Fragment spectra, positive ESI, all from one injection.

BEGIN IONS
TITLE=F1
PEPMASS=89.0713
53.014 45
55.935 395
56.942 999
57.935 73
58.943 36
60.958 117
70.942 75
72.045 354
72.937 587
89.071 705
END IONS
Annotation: Reads as inorganic or metal-containing ion. RT = 2085 s

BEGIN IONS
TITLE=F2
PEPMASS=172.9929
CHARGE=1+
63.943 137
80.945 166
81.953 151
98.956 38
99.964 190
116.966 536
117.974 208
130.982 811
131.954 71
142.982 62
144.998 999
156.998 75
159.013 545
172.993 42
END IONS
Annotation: Reads as inorganic or metal-containing ion. RT = 2086 s

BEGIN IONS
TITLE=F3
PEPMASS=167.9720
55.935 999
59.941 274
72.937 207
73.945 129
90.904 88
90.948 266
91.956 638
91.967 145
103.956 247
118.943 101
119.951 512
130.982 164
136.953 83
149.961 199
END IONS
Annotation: Reads as inorganic or metal-containing ion. RT = 2087 s

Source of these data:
Source: Mus musculus
Instrument: Orbitrap ID-X
Preparation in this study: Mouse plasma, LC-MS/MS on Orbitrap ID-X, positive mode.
Time: 3 h
Method: positive mode, Orbitrap ID-X
Treatment: Bothrops atrox venom
Material: plasma
Dataset: Snake Metabolomics bothrops Daboia
Tags: Snake Metabolomics
